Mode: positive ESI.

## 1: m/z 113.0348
{"ions": [[67.0547,13],[68.0500,17],[69.0340,64],[70.0293,440,"C3H4NO+ (HNCO lost)"],[70.0657,63],[71.9408,9],[90.0010,29],[95.0242,36,"C4H3N2O+ (H2O lost)"],[96.0083,280,"C4H2NO2+ (NH3 lost)"],[96.0446,22],[96.0810,18],[99.0062,10],[113.0346,999,"C4H5N2O2+ (precursor)"]]}
Annotation: Tentatively Uracil, O=c1cc[nH]c(=O)[nH]1 or a related isomer (C4H4N2O2, [M+H]+). Likely class: Diazines. It comes off at 424 s.
Ranked candidates for C4H4N2O2 [M+H]+: Uracil, O=c1cc[nH]c(=O)[nH]1 (49%); other (51%)

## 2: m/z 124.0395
{"ions": [[53.0393,5],[68.0501,5],[78.0342,24,"C5H4N+ (CH2O2 lost)"],[80.0499,105,"C5H6N+ (CO2 lost)"],[81.0531,20],[83.0608,68],[96.0446,138,"C5H6NO+ (CO lost)"],[107.0604,25],[112.0394,9],[124.0393,999,"C6H6NO2+ (precursor)"]]}
Annotation: Likely nicotinic acid, O=C(O)c1cccnc1 or a close isomer (C6H5NO2, [M+H]+). Likely class: Pyridines and derivatives. It comes off at 418 s.
Ranked candidates for C6H5NO2 [M+H]+: nicotinic acid, O=C(O)c1cccnc1 (36%); Isonicotinic acid, O=C(O)c1ccncc1 (7%); 1,4-dihydrofuro[3,4-b]pyrrol-6-one, O=C1OCc2cc[nH]c21 (3%); other (54%)

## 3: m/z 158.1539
{"ions": [[56.0503,33,"C3H6N+"],[56.9654,26],[57.0705,145,"C4H9+"],[58.0658,110,"C3H8N+"],[67.0547,66,"C5H7+ (C4H13NO lost)"],[69.0704,46,"C5H9+ (C4H11NO lost)"],[70.0657,144,"C4H8N+ (C5H12O lost)"],[74.0242,93],[74.9383,43],[75.9359,22],[84.0448,60],[84.0810,72,"C5H10N+ (C4H10O lost)"],[85.0651,17],[88.0760,25,"C4H10NO+ (C5H10 lost)"],[90.9767,46],[95.0493,42],[95.0856,48,"C7H11+ (C2H9NO lost)"],[98.0601,73],[102.0547,19],[102.0916,294,"C5H12NO+ (C4H8 lost)"],[112.0758,439],[112.1121,264,"C7H14N+ (C2H6O lost)"],[113.0596,75],[115.9645,21],[116.0706,62],[116.9612,41],[140.0702,88],[158.1537,999,"C9H20NO+ (precursor)"]]}
Annotation: Ion formula probably C9H20NO+. It comes off at 415 s.

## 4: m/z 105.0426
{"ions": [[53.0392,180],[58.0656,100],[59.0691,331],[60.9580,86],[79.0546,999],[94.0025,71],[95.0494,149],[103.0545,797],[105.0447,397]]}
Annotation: Unassigned. It comes off at 414 s.

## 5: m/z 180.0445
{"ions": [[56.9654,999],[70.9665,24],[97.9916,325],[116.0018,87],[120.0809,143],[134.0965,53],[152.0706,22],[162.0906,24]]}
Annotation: Probably not a sample metabolite as such: calcium adduct ion, CaC6H10N3O+. It comes off at 414 s.

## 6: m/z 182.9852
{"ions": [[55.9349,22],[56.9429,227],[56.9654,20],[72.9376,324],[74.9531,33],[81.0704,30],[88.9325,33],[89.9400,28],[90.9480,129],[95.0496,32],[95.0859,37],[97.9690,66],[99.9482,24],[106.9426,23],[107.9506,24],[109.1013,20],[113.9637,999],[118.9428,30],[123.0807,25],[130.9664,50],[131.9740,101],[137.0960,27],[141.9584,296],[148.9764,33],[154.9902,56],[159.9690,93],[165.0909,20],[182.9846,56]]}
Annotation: Reads as inorganic or metal-containing ion. It comes off at 419 s.

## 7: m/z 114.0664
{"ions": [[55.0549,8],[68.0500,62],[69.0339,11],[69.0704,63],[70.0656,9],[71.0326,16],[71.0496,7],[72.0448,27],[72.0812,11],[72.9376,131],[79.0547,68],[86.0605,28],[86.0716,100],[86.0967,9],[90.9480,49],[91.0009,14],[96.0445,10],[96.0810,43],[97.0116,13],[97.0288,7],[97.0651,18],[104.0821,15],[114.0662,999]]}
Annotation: Ion formula C4H8N3O+; adduct and structure open. It comes off at 418 s.

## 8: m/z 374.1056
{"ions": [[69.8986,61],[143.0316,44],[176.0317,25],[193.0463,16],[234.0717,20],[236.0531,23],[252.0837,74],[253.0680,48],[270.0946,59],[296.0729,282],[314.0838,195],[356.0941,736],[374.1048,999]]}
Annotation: Likely formula C13H21NO10 ([M+Na]+, ion C13H21NNaO10+). It comes off at 410 s.

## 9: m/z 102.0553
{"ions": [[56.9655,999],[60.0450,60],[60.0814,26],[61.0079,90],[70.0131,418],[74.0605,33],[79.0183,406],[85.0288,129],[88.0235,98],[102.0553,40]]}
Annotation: Ion formula probably C4H8NO2+. Some main peaks are unassigned, so the spectrum may be mixed. It comes off at 417 s.

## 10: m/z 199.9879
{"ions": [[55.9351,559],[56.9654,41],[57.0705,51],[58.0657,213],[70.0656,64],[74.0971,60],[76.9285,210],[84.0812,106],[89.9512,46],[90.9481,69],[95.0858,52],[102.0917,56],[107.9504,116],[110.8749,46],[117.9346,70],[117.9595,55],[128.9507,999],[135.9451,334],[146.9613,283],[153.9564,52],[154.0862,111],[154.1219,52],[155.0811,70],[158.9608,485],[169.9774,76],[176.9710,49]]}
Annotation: Reads as inorganic or metal-containing ion. It comes off at 422 s.

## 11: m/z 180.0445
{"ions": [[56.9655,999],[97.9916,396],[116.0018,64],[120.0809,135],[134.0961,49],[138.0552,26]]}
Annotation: Probably not a sample metabolite as such: calcium adduct ion, CaC6H10N3O+. It comes off at 425 s.

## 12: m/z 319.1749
{"ions": [[69.0340,999,"C4H5O+"],[87.0444,782,"C4H7O2+"],[93.0704,23],[105.0547,78,"C4H9O3+"],[129.0909,36],[147.1014,43,"C7H15O3+"],[155.0698,97,"C8H11O3+"],[173.0804,77,"C8H13O4+"],[247.2904,20],[261.1312,26]]}
Annotation: Likely formula C15H26O7 ([M+H]+, ion C15H27O7+). Likely class: Carboxylic acids and derivatives. It comes off at 412 s.
Ranked candidates for C15H26O7 [M+H]+: CC(O)CC(=O)OC(C)CC(=O)OC(C)CC(=O)OC(C)C (in silico) (18%); other (82%)

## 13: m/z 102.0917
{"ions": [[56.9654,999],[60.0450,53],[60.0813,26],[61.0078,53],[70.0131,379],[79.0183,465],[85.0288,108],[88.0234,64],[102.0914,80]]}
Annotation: Not annotated. It comes off at 411 s.

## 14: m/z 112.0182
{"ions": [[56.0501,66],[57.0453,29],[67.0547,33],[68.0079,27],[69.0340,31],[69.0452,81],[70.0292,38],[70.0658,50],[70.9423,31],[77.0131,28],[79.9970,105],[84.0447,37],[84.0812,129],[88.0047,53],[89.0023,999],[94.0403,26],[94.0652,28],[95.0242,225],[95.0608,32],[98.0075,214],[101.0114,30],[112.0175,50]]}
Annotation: Unknown. It comes off at 413 s.

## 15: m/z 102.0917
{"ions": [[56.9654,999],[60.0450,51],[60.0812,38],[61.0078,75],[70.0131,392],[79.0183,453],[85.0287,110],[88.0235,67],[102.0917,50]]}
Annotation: Unknown. It comes off at 423 s.

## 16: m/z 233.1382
{"ions": [[56.9655,21],[67.0549,21],[69.0339,179,"C4H5O+"],[86.0969,22],[87.0444,999,"C4H7O2+"],[91.0546,28],[105.0548,151,"C4H9O3+"],[105.0700,34],[129.0907,24],[147.1015,23],[215.0851,28],[215.1776,21]]}
Annotation: Likely formula C11H20O5 ([M+H]+, ion C11H21O5+). It comes off at 418 s.
Ranked candidates for C11H20O5 [M+H]+: CC(O)CC(=O)OC(C)CC(=O)OC(C)C (in silico) (10%); other (90%)

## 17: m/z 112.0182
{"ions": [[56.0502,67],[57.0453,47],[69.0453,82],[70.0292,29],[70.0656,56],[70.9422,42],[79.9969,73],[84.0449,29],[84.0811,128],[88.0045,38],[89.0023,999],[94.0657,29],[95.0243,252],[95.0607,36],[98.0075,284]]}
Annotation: Not annotated. It comes off at 424 s.

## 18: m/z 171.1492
{"ions": [[55.0549,219,"C4H7+"],[69.0704,103,"C5H9+"],[72.0449,999,"C3H6NO+ (C6H13N lost)"],[79.0546,22],[83.0495,92,"C5H7O+ (C4H12N2 lost)"],[83.0859,271,"C6H11+ (C3H8N2O lost)"],[84.0447,260,"C4H6NO+ (C5H13N lost)"],[85.0288,133],[88.9529,713],[89.0713,869,"C3H9N2O+ (C6H10 lost)"],[93.0702,40],[106.9631,70],[107.0857,25],[111.0438,43],[111.0802,21],[129.9787,57],[130.0497,239],[153.0904,25],[171.1488,986,"C9H19N2O+ (precursor)"]]}
Annotation: Likely formula C9H18N2O ([M+H]+, ion C9H19N2O+). It comes off at 420 s.
Ranked candidates for C9H18N2O [M+H]+: 3-Cyclohexyl-1,1-dimethylurea, CN(C)C(=O)NC1CCCCC1 (35%); other (65%)

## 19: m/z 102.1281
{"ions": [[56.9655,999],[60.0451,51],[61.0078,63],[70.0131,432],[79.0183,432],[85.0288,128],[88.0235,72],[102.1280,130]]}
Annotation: Not annotated. It comes off at 417 s.

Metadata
Instrument: Q Exactive Plus
Run type: blank
Data set: acute stage Chagas disease carnitine treatment, large intestine (negative mode)
